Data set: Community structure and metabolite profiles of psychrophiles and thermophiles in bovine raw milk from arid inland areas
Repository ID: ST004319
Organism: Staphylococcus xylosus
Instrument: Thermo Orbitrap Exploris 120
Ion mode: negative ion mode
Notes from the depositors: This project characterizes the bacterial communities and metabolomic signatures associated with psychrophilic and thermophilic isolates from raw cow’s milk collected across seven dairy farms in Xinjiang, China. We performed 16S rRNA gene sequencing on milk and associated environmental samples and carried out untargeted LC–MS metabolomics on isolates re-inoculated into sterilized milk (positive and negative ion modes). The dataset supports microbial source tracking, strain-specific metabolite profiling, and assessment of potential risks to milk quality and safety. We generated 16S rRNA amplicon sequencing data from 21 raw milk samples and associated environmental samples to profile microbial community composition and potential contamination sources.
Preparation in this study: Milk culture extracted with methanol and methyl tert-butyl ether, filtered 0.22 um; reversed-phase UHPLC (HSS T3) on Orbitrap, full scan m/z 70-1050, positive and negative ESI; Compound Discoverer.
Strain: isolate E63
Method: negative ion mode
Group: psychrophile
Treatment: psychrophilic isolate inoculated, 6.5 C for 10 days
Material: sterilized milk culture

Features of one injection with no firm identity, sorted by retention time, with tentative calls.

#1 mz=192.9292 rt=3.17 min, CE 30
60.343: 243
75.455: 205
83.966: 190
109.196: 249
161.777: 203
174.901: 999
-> Reads as inorganic or metal-containing ion. This scan alone may not settle the call. (p = 0.78) The spectrum may be mixed.

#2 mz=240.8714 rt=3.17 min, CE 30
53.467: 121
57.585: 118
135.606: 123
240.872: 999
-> Reads as inorganic or metal-containing ion. This scan alone may not settle the call. (p = 0.78)

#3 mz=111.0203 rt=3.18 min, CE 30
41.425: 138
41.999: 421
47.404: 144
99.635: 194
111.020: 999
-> The ion is C4H3N2O2-. This scan alone may not settle the call.

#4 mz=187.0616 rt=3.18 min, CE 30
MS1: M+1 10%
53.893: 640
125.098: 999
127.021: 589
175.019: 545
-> Ion formula probably C8H11O5-. Some main peaks are unassigned, so the spectrum may be mixed.

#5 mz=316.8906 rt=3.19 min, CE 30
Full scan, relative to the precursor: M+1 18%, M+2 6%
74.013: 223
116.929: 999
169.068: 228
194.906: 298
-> Reads as inorganic or metal-containing ion. (p = 0.65)

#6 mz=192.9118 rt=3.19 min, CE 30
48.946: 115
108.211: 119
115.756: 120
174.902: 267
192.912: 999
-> Reads as inorganic or metal-containing ion. This scan alone may not settle the call. (p = 0.78)

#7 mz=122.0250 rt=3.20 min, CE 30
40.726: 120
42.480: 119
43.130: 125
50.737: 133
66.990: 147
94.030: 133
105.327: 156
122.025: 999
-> The ion is C6H4NO2-. This scan alone may not settle the call.

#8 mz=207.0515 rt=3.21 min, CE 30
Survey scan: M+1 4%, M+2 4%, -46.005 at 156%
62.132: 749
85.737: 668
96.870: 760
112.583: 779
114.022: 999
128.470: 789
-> The ion is C7H11O7-. This scan alone may not settle the call. Some main peaks are unassigned, so the spectrum may be mixed.

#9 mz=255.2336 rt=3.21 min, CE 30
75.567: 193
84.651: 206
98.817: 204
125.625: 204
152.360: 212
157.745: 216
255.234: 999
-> The ion is C16H31O2-. This scan alone may not settle the call. Some main peaks are unassigned, so the spectrum may be mixed. The spectrum may be mixed.

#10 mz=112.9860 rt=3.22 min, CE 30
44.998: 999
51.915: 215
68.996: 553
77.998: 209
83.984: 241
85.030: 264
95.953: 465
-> The ion is C2F3O2-. Some main peaks are unassigned, so the spectrum may be mixed.

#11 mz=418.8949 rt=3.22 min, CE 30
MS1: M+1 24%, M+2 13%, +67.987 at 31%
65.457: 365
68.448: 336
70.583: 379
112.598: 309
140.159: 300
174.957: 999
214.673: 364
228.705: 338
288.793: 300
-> Reads as inorganic or metal-containing ion. This scan alone may not settle the call. (p = 0.78)

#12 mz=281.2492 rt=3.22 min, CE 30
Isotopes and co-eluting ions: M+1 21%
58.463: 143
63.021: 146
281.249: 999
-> The ion is C18H33O2-. This scan alone may not settle the call.

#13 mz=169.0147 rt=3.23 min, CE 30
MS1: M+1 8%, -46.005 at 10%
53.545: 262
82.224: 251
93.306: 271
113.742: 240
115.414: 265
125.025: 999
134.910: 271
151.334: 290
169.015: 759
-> The ion is C7H5O5-. This scan alone may not settle the call. Some main peaks are unassigned, so the spectrum may be mixed.

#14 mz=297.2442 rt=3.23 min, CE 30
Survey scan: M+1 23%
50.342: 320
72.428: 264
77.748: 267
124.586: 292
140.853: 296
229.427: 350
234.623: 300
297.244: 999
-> The ion is C18H33O3-. This scan alone may not settle the call. Some main peaks are unassigned, so the spectrum may be mixed.

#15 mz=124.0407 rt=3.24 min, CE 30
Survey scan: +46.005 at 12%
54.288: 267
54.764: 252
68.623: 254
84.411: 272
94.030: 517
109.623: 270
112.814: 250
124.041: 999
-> The ion is C6H6NO2-. This scan alone may not settle the call. Some main peaks are unassigned, so the spectrum may be mixed.

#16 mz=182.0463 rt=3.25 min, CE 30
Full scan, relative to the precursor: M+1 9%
52.970: 99
59.824: 99
68.180: 103
97.594: 94
138.056: 999 (C7H8NO2- loss of CO2)
182.046: 308 (precursor)
-> C8H8NO4-; most likely C8H9NO4 as [M-H]-. No structure assigned. This scan alone may not settle the call. (p = 0.90).
Possible structures for C8H9NO4 [M-H]- (probability): Dihydroxyphenylglycine, NC(C(=O)O)c1cc(O)cc(O)c1: 0.30; none of these: 0.70

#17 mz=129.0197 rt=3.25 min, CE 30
59.014: 999 (C2H3O2- loss of C3H2O2)
85.029: 631 (C4H5O2- loss of CO2)
107.940: 527
129.019: 712 (precursor)
-> C5H5O4-; most likely C5H6O4 as [M-H]-. No structure assigned. (p = 0.89) The spectrum may be mixed.
Possible structures for C5H6O4 [M-H]- (probability): 4-hydroxyoxane-2,6-dione, O=C1CC(O)CC(=O)O1 (in silico): 0.07; 2-methylidene-1,3-dioxolane-4-carboxylic acid, C=C1OCC(C(=O)O)O1: 0.05; 2H-pyran-2,4,6-triol, OC1=CC(O)OC(O)=C1: 0.04; none of these: 0.84

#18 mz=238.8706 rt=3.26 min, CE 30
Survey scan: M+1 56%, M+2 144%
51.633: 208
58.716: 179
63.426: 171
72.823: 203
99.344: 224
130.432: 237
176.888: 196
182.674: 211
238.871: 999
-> Reads as inorganic or metal-containing ion. This scan alone may not settle the call. (p = 0.78)

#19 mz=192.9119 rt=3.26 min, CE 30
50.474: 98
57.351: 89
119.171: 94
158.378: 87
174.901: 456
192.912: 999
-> Reads as inorganic or metal-containing ion. This scan alone may not settle the call. (p = 0.78)

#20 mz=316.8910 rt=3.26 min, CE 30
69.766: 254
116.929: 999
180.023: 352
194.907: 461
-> Reads as inorganic or metal-containing ion. This scan alone may not settle the call. (p = 0.78)

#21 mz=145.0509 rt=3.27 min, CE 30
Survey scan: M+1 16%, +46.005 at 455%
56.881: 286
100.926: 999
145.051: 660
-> The ion is C6H9O4-. This scan alone may not settle the call. Some main peaks are unassigned, so the spectrum may be mixed.

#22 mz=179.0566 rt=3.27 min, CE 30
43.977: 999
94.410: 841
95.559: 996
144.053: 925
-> Ion formula probably C6H11O6-. This scan alone may not settle the call. Some main peaks are unassigned, so the spectrum may be mixed. The spectrum may be mixed.

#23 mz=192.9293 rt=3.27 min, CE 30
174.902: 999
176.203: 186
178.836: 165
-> Reads as inorganic or metal-containing ion. This scan alone may not settle the call. (p = 0.78) The spectrum may be mixed.

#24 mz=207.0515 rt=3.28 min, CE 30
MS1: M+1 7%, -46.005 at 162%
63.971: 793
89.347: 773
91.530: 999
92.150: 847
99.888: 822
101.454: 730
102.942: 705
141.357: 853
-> Ion formula probably C7H11O7-. Some main peaks are unassigned, so the spectrum may be mixed.

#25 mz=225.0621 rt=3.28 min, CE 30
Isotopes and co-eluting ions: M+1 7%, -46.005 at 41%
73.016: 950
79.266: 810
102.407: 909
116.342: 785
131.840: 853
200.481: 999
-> Ion formula probably C7H13O8-. This scan alone may not settle the call. Some main peaks are unassigned, so the spectrum may be mixed.

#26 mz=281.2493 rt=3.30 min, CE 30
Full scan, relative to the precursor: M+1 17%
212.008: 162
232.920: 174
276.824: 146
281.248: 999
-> The ion is C18H33O2-.

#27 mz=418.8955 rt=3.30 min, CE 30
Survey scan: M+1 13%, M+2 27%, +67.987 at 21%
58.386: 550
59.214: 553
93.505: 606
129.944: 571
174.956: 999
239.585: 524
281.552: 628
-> Reads as inorganic or metal-containing ion. This scan alone may not settle the call. (p = 0.78)

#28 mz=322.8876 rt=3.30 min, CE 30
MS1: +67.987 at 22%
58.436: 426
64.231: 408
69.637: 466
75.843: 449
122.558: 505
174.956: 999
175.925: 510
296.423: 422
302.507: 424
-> Reads as inorganic or metal-containing ion. This scan alone may not settle the call. (p = 0.78)

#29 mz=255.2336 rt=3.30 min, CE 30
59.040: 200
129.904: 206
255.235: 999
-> Ion formula probably C16H31O2-. This scan alone may not settle the call. The spectrum may be mixed.

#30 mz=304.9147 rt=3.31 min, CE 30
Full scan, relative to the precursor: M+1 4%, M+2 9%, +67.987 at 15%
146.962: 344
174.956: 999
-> Reads as inorganic or metal-containing ion. This scan alone may not settle the call. (p = 0.78)

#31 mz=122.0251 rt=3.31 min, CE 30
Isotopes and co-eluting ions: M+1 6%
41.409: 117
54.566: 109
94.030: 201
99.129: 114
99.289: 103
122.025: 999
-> The ion is C6H4NO2-. This scan alone may not settle the call.

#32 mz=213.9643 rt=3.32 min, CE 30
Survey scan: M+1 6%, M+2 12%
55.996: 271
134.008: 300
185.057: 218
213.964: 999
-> [M-H]- of C7H5NO3S2; best candidate, uncertain: 2-Benzothiazolesulfonic acid, O=S(=O)(O)c1nc2ccccc2s1.

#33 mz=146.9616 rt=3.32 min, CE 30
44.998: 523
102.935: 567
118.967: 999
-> Reads as inorganic or metal-containing ion. This scan alone may not settle the call. (p = 0.78) The spectrum may be mixed.

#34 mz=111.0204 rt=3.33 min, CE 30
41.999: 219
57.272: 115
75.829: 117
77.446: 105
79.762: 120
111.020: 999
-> The ion is C4H3N2O2-. This scan alone may not settle the call.
